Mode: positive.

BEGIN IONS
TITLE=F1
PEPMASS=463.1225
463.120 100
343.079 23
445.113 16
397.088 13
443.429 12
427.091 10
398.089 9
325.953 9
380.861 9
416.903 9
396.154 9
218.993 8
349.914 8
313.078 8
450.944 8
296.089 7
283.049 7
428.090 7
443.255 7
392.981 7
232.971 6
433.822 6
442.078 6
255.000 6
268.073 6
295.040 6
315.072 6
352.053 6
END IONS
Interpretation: Best ion formula, uncertain: C22H23O11+. RT = 150 s

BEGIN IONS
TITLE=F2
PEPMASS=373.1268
373.129 100 C20H21O7+ (precursor)
343.080 24 C18H15O7+ loss of C2H6
344.084 6
358.107 4
328.062 3
153.019 3 C7H5O4+
357.092 2
316.915 2
314.026 2
329.095 2
285.034 2
241.976 2
315.084 2 C17H15O6+ loss of C3H6O
177.051 1
224.020 1
339.108 1
337.131 1
337.223 1
224.925 1
239.026 1
257.047 1
350.058 1
370.959 1
293.056 1
148.050 1
219.864 1
277.917 1
358.971 1
END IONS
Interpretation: Ion C20H21O7+, likely [M+H]+ of C20H20O7; structure open. RT = 270 s

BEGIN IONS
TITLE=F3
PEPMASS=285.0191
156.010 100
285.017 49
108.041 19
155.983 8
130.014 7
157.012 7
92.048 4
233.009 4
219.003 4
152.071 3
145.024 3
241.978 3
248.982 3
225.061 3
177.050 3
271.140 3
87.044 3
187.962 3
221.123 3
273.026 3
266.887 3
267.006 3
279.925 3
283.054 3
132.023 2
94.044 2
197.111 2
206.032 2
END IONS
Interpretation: [M+H]+ of C10H9ClN4O2S; best candidate, uncertain: Sulfachloropyridazine, Nc1ccc(S(=O)(=O)Nc2ccc(Cl)nn2)cc1. RT = 138 s.
Chance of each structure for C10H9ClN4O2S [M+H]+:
62% Sulfachloropyridazine, Nc1ccc(S(=O)(=O)Nc2ccc(Cl)nn2)cc1
38% other

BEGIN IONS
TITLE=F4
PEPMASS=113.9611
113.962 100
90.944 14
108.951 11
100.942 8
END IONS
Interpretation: Likely inorganic or metal-containing ion. This scan alone may not settle the call. RT = 160 s

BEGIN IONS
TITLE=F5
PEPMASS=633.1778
633.174 100 C28H34NaO15+ (precursor)
476.116 32
377.057 17 C10H17O15+
359.039 12
630.668 12
177.055 10 C10H9O3+
303.083 9
630.172 9
331.096 8
325.080 7
341.032 7
179.034 7 C9H7O4+
479.139 6
251.021 5
219.028 5 C11H7O5+
477.116 4
145.038 4
154.023 4
153.014 4 C5H6NaO4+
286.023 4
344.006 4
185.014 4
378.055 4
631.668 4
503.079 4 C21H20NaO13+
307.995 3
289.053 3
335.044 3
END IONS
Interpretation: Best ion formula, uncertain: C28H34NaO15+. RT = 167 s

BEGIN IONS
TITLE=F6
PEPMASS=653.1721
347.077 100 C17H15O8+
332.046 25
348.073 18
301.032 8 C15H9O7+
476.123 7
85.021 6
273.032 6
160.074 6
294.816 6
362.901 6
205.053 5
389.108 5 C16H21O11+
349.070 5 C20H13O6+
554.603 5
127.031 5
315.053 5 C9H15O12+
432.205 5
541.423 5
586.883 5
289.039 5 C7H13O12+
446.418 5
119.083 4
145.044 4
446.834 4
608.055 4
157.064 4 C11H9O+
271.078 4 C12H15O7+
366.784 4
END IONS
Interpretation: Ion C29H33O17+, likely [M+H]+ of C29H32O17; structure open. Likely class: Flavonoids. RT = 176 s

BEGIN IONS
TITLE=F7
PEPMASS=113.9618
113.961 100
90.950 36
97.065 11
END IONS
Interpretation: Likely inorganic or metal-containing ion. This scan alone may not settle the call. RT = 92 s

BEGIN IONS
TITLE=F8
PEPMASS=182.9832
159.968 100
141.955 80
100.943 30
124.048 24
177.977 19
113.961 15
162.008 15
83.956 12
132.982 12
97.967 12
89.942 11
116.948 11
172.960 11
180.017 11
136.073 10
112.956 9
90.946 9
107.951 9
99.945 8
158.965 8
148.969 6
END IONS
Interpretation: Likely inorganic or metal-containing ion. RT = 23 s

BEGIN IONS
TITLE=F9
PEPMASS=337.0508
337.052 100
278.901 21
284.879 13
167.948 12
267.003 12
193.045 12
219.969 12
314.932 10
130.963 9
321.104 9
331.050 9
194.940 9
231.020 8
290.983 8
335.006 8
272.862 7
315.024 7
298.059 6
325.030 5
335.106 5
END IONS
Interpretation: Best ion formula, uncertain: C16H15Cl2N2O2+. This scan alone may not settle the call. RT = 72 s

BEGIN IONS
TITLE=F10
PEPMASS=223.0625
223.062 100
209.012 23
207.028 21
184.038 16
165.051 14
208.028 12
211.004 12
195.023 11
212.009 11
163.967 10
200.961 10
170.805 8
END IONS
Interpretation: Likely siloxane background ion. This scan alone may not settle the call. RT = 287 s

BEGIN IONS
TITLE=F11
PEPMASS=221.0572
221.057 100 C10H10ClN4+ (precursor)
186.089 50
185.080 9
108.066 5
187.095 4
169.060 3
186.047 3
188.066 3
98.974 3 C3ClN2+
164.007 3
179.083 3
154.049 3
216.978 3
167.948 2
209.956 2
159.971 2
168.979 2
205.023 2
157.973 2
181.940 2
209.036 2
211.034 2
163.932 2
150.961 2
163.073 2
201.006 2
204.041 2
215.015 2
END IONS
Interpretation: Ion C10H10ClN4+, likely [M+H]+ of C10H9ClN4; structure open. This scan alone may not settle the call. RT = 78 s

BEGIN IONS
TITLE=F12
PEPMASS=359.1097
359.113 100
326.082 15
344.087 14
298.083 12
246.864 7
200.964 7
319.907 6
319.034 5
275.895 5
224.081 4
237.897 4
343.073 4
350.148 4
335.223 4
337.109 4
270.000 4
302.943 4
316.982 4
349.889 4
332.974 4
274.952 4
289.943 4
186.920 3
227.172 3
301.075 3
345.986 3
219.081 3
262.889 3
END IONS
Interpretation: Composition C19H19O7+; not identified further. This scan alone may not settle the call. RT = 241 s

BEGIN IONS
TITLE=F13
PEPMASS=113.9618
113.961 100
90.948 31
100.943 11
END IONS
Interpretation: Likely inorganic or metal-containing ion. This scan alone may not settle the call. RT = 202 s

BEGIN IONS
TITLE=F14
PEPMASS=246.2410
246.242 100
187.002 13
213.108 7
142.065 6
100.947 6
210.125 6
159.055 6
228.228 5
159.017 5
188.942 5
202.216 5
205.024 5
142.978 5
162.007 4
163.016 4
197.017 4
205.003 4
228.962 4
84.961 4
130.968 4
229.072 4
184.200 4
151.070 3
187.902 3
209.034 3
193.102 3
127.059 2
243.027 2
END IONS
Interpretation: Best ion formula, uncertain: C14H32NO2+. This scan alone may not settle the call. RT = 253 s

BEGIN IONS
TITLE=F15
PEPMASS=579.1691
271.060 100 C15H11O5+
433.116 28
503.410 11
272.059 11
401.210 10
540.246 9
208.063 8
433.084 8
362.838 8
434.103 8
392.968 7
433.008 7
554.008 6
559.511 6
579.161 6
332.973 5
417.910 4
END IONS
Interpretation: [M+H]+ of C27H30O14; a weak lead is Rhoifolin, CC1OC(OC2C(Oc3cc(O)c4c(=O)cc(-c5ccc(O)cc5)oc4c3)OC(CO)C(O)C2O)C(O)C(O)C1O or something close to it. This scan alone may not settle the call. RT = 160 s.
Chance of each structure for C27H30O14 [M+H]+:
8% Rhoifolin, CC1OC(OC2C(Oc3cc(O)c4c(=O)cc(-c5ccc(O)cc5)oc4c3)OC(CO)C(O)C2O)C(O)C(O)C1O
3% Isorhoifolin, CC1OC(OCC2OC(Oc3cc(O)c4c(=O)cc(-c5ccc(O)cc5)oc4c3)C(O)C(O)C2O)C(O)C(O)C1O
3% CC1OC(OC2C(Oc3c(O)cc4oc(-c5ccccc5)cc(=O)c4c3O)OC(CO)C(O)C2O)C(O)C(O)C1O
86% other

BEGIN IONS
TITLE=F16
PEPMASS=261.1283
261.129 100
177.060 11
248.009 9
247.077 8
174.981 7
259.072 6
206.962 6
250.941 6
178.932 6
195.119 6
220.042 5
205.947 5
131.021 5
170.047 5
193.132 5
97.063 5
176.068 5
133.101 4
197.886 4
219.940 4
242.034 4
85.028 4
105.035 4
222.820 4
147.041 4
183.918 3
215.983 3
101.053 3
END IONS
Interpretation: Formula: undetermined. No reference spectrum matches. RT = 83 s

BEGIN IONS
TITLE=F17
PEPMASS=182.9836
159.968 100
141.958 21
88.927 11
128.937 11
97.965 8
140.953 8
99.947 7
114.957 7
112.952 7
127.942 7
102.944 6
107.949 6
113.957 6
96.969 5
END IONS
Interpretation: Likely inorganic or metal-containing ion. RT = 56 s

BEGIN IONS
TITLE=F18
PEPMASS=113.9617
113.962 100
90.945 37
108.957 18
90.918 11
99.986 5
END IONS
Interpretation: Likely inorganic or metal-containing ion. This scan alone may not settle the call. RT = 127 s

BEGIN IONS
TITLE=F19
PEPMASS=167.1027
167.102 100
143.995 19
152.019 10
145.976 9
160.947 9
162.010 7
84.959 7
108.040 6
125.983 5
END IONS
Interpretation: Best ion formula, uncertain: C6H11N6+. This scan alone may not settle the call. RT = 136 s

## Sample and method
Species: Citrus sinensis
Mass spectrometer: maXis 4G
Strain: Valencia orange
Extract: ethanol
Material: leaf
Project: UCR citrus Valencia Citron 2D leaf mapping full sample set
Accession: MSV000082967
